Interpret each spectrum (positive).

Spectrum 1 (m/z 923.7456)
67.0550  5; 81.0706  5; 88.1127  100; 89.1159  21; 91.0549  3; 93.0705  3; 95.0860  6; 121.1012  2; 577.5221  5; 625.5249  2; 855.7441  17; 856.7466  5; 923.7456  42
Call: Ion formula C57H104KO6+; adduct and structure open. Another ion of the same compound would help confirm this. Some main peaks are unassigned, so the spectrum may be mixed. RT 13.3 min.

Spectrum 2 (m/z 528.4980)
55.0551  7 [C4H7+]; 57.0707  85 [C4H9+]; 59.0612  84; 69.0706  2; 71.0863  100 [C5H11+]; 83.0498  9 [C5H7O+]; 83.0862  2; 85.1018  66 [C6H13+]; 88.1127  20; 99.1172  11 [C7H15+]; 101.0602  37 [C5H9O2+]; 102.1281  6; 111.0444  40 [C6H7O2+]; 113.1329  10 [C8H17+]; 127.1482  3; 129.0549  46 [C6H9O3+]; 147.0652  36 [C6H11O4+]; 183.2114  3; 283.2634  3; 311.2580  44; 312.2611  2; 329.2696  16 [C19H37O4+ (loss of C13H29N)]; 469.3299  2; 511.4718  19 [C32H63O4+ (loss of NH3)]; 512.4750  3
Call: C32H66NO4+; most likely C32H62O4 as [M+NH4]+. No structure assigned. RT 13.3 min.
Candidates for C32H62O4 [M+NH4]+, with the chance of each: bis(11-methyldodecyl) hexanedioate, CC(C)CCCCCCCCCCOC(=O)CCCCC(=O)OCCCCCCCCCCC(C)C: 16%; ditridecyl hexanedioate, CCCCCCCCCCCCCOC(=O)CCCCC(=O)OCCCCCCCCCCCCC: 12%; not listed: 72%

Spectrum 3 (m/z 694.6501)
57.0709  5 [C4H9+]; 59.0502  3; 59.0612  18; 69.0708  8 [C5H9+]; 71.0865  7 [C5H11+]; 81.0705  13 [C6H9+]; 83.0865  3; 85.1019  5 [C6H13+]; 93.0708  7 [C7H9+]; 95.0860  14 [C7H11+]; 97.1021  6 [C7H13+]; 105.0706  3; 107.0866  7 [C8H11+]; 109.1017  14 [C8H13+]; 111.1176  5 [C8H15+]; 119.0864  6 [C9H11+]; 121.1018  8 [C9H13+]; 123.1176  7 [C9H15+]; 133.1015  2; 135.1172  14 [C10H15+]; 147.1167  26 [C11H15+]; 149.1327  9 [C11H17+]; 161.1326  17 [C12H17+]; 163.1482  2; 175.1491  6 [C13H19+]; 189.1645  3; 201.1651  2; 203.1810  2; 215.1806  5 [C16H23+]; 243.2126  6 [C18H27+]; 257.2270  3; 397.3831  100 [C29H49+]; 398.3862  19
Call: C47H84NO2+; most likely C47H80O2 as [M+NH4]+. No structure assigned. Likely class: Steroids and steroid derivatives. RT 13.4 min.
Candidates for C47H80O2 [M+NH4]+, with the chance of each: CCC=CCC=CCC=CCCCCCCCC(=O)OC1CCC2(C)C(CCC3C2CCC2(C)C(C(C)CCC(CC)C(C)C)CCC32)C1: 30%; CCCCCCCCCC=CC=CCCCCCC(=O)OC1CCC2(C)C(=CCC3C2CCC2(C)C(C(C)CCC(C)C(C)C)CCC32)C1: 5%; CCCCCC1CC1CC1CC1CCCCCCCC(=O)OC1CCC2(C)C(=CCC3C2CCC2(C)C(C(C)CCCC(C)C)CCC32)C1: 3%; not listed: 62%

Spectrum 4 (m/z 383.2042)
59.0499  3 [C3H7O+]; 59.0613  14; 59.0636  2; 69.0703  1 [C5H9+]; 71.0862  2 [C5H11+]; 80.9483  3; 81.0704  10 [C6H9+]; 83.0861  2 [C6H11+]; 87.0446  2 [C4H7O2+]; 88.1125  7; 95.0859  3 [C7H11+]; 102.1283  6; 103.0758  20 [C5H11O2+]; 107.0859  2 [C8H11+]; 107.9673  1; 109.1016  2 [C8H13+]; 116.8406  1; 141.8163  1; 164.8349  1; 247.2434  2; 298.2185  1; 299.9802  1; 327.1415  6 [C14H24NaO7+ (loss of C4H8)]; 338.3410  2; 368.2417  1; 383.2041  100 [C18H32NaO7+ (precursor)]
Call: Tentatively Tributyl citrate, CCCCOC(=O)CC(O)(CC(=O)OCCCC)C(=O)OCCCC (C18H32O7, [M+Na]+). RT 13.5 min.
Candidates for C18H32O7 [M+Na]+, with the chance of each: Tributyl citrate, CCCCOC(=O)CC(O)(CC(=O)OCCCC)C(=O)OCCCC: 70%; not listed: 30%

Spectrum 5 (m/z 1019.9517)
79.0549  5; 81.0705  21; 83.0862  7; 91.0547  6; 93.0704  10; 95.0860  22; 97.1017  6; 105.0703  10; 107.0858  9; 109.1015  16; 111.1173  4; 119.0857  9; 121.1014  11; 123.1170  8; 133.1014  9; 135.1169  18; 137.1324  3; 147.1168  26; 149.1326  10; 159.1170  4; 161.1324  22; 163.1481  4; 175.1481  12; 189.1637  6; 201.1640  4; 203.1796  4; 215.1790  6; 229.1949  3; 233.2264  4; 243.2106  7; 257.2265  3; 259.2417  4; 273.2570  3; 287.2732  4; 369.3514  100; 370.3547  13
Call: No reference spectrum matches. Formula: undetermined. By mass alone: 161.1324 C12H17+, 149.1326 C11H17+, 147.1168 C11H15+, 135.1169 C10H15+, 133.1014 C10H13+, 123.1170 C9H15+, 121.1014 C9H13+, 119.0857 C9H11+, 109.1015 C8H13+, 107.0858 C8H11+, 105.0703 C8H9+, 97.1017 C7H13+, 95.0860 C7H11+, 93.0704 C7H9+, 91.0547 C7H7+, 83.0862 C6H11+, 81.0705 C6H9+, 79.0549 C6H7+. RT 13.5 min.

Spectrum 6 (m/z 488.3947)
57.0707  46 [C4H9+]; 59.0612  4; 62.9825  2; 67.0550  6 [C5H7+]; 80.9485  4; 90.9772  6; 109.1017  12 [C8H13+]; 127.1119  39 [C8H15O+]; 158.9644  3; 216.9226  4; 226.9514  3; 327.2528  100 [C19H35O4+ (loss of C8H19NO2)]; 328.2560  15
Call: Best ion formula, uncertain: C27H54NO6+. RT 13.5 min.

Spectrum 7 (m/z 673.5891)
81.0705  1 [C6H9+]; 83.0863  1 [C6H11+]; 91.9294  3; 95.0861  4 [C7H11+]; 97.1018  1 [C7H13+]; 98.8784  1; 105.0704  1 [C8H9+]; 107.0858  1 [C8H11+]; 109.1017  1 [C8H13+]; 118.1120  1; 121.1020  1 [C9H13+]; 123.1173  1 [C9H15+]; 133.1011  1 [C10H13+]; 135.1174  1 [C10H15+]; 147.1170  3 [C11H15+]; 149.1325  3 [C11H17+]; 161.1328  1 [C12H17+]; 215.7821  1; 305.2454  15 [C18H34NaO2+]; 308.1093  1; 369.3497  1; 408.8253  1; 510.0503  1; 640.8151  1; 673.5891  100 [C45H78NaO2+ (precursor)]
Call: C45H78NaO2+; most likely C45H78O2 as [M+Na]+. No structure assigned. RT 13.5 min.

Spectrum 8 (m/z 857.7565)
67.0549  2 [C5H7+]; 69.0705  2 [C5H9+]; 71.0863  11 [C5H11+]; 80.9485  2; 81.0705  10 [C6H9+]; 83.0862  5 [C6H11+]; 85.1018  7 [C6H13+]; 95.0860  9 [C7H11+]; 97.1019  3 [C7H13+]; 109.1018  4 [C8H13+]; 109.8578  1; 242.2281  1; 272.7690  1; 383.8046  2; 473.8997  1; 548.2145  1; 551.5040  3; 573.4846  2 [C35H66NaO4+]; 579.5322  8 [C35H72NaO4+]; 601.5150  5; 857.7565  100 [C53H102NaO6+ (precursor)]
Call: Best ion formula, uncertain: C53H102NaO6+. RT 13.5 min.

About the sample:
Organism or sample type: Homo sapiens
Study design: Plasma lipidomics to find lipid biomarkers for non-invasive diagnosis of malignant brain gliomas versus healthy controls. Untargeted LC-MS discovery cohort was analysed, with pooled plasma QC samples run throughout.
Material: plasma
Extract: chloroform/methanol (2:1)
Data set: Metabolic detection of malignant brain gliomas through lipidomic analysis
